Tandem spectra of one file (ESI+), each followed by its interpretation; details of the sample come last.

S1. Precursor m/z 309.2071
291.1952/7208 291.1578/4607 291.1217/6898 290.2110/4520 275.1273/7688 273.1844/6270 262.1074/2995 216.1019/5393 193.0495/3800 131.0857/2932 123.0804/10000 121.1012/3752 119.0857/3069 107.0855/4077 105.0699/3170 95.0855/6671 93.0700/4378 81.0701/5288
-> The ion is C18H29O4+. This scan alone may not settle the call. Retention time: 3.3 min.
Peak assignments: m/z 81.0701 C6H9+ | m/z 93.0700 C7H9+ | m/z 95.0855 C7H11+ | m/z 105.0699 C8H9+ | m/z 107.0855 C8H11+ | m/z 119.0857 C9H11+ | m/z 123.0804 C8H11O+ | m/z 131.0857 C10H11+ | m/z 273.1844 C18H25O2+ (2 H2O lost) | m/z 291.1952 C18H27O3+ (H2O lost)

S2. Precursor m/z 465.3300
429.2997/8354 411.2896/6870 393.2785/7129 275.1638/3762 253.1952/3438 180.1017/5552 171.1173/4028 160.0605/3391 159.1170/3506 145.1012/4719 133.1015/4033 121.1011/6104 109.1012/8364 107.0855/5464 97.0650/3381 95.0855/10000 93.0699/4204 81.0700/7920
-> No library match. Formula: undetermined. Fragments with one fitting formula: 171.1173 C13H15+, 159.1170 C12H15+, 145.1012 C11H13+, 133.1015 C10H13+, 109.1012 C8H13+, 107.0855 C8H11+, 95.0855 C7H11+, 93.0699 C7H9+, 81.0700 C6H9+. Retention time: 3.2 min.

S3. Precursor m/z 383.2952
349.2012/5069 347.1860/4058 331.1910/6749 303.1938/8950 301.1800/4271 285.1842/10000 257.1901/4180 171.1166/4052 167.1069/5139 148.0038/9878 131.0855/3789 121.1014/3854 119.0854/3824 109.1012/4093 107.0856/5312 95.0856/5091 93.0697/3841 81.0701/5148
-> Best ion formula, uncertain: C26H39O2+. Retention time: 3.4 min.
Peak assignments: m/z 81.0701 C6H9+ | m/z 93.0697 C7H9+ | m/z 95.0856 C7H11+ | m/z 107.0856 C8H11+ | m/z 109.1012 C8H13+ | m/z 119.0854 C9H11+ | m/z 131.0855 C10H11+ | m/z 167.1069 C10H15O2+ | m/z 171.1166 C13H15+ | m/z 257.1901 C18H25O+ | m/z 285.1842 C19H25O2+ (C7H14 lost)
Ranked candidates: Quingestrone, CC(=O)C1CCC2C3CC=C4C=C(OC5CCCC5)CCC4(C)C3CCC12C as [M+H]+ (21%) | Maxacalcitol, C=C1C(=CC=C2CCCC3(C)C2CCC3C(C)OCCC(C)(C)O)CC(O)CC1O as [M+H-2H2O]+ (6%) | something else (73%)

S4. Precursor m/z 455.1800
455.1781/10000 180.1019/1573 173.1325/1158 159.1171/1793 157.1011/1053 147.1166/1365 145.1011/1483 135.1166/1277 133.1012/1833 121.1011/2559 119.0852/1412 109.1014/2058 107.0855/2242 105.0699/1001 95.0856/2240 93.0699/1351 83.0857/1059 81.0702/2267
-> Best ion formula, uncertain: C22H28N2NaO7+. Another ion of the same compound would help confirm this. Retention time: 3.5 min.
Peak assignments: m/z 81.0702 C6H9+ | m/z 83.0857 C6H11+ | m/z 93.0699 C7H9+ | m/z 95.0856 C7H11+ | m/z 105.0699 C8H9+ | m/z 107.0855 C8H11+ | m/z 109.1014 C8H13+ | m/z 119.0852 C9H11+ | m/z 133.1012 C10H13+ | m/z 135.1166 C10H15+ | m/z 145.1011 C11H13+ | m/z 147.1166 C11H15+ | m/z 157.1011 C12H13+ | m/z 159.1171 C12H15+ | m/z 173.1325 C13H17+ | m/z 180.1019 C10H14NO2+ | m/z 455.1781 C22H28N2NaO7+ (precursor)

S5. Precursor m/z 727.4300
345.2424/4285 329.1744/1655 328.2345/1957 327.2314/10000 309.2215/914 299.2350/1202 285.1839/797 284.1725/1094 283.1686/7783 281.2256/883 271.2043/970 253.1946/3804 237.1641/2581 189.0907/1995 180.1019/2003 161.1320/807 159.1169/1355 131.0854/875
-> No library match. Formula: undetermined. Fragments with one fitting formula: 161.1320 C12H17+, 159.1169 C12H15+, 131.0854 C10H11+. Retention time: 3.4 min.

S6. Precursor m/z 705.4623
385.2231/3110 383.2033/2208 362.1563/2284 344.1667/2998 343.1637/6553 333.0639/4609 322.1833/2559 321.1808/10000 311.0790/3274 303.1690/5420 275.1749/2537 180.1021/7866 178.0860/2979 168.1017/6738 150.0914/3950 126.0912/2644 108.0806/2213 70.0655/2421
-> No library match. Formula: undetermined. Fragments with one fitting formula: 108.0806 C7H10N+, 70.0655 C4H8N+. Commonly read as 70.0655 (proline immonium), though other structures fit. Retention time: 3.1 min.

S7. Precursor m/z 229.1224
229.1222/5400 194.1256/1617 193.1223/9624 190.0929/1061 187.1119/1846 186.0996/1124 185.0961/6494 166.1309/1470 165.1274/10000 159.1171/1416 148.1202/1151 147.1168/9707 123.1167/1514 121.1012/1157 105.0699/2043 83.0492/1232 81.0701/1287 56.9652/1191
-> The ion is C15H17O2+. Retention time: 3.6 min.

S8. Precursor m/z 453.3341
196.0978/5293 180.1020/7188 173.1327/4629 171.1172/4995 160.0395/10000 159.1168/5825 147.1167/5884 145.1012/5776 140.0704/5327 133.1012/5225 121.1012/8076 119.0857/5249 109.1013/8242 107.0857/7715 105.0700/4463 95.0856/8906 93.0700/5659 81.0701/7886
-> Best ion formula, uncertain: C30H45O3+. Retention time: 3.3 min.
Peak assignments: m/z 81.0701 C6H9+ | m/z 93.0700 C7H9+ | m/z 95.0856 C7H11+ | m/z 105.0700 C8H9+ | m/z 107.0857 C8H11+ | m/z 109.1013 C8H13+ | m/z 119.0857 C9H11+ | m/z 133.1012 C10H13+ | m/z 145.1012 C11H13+ | m/z 147.1167 C11H15+ | m/z 159.1168 C12H15+ | m/z 171.1172 C13H15+ | m/z 173.1327 C13H17+

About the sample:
Organism: Rattus norvegicus
Acquired on: Q Exactive
Preparation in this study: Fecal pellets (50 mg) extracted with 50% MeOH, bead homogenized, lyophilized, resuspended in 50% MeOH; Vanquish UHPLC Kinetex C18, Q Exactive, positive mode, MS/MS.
Material: feces
Study: ONR RatStudy
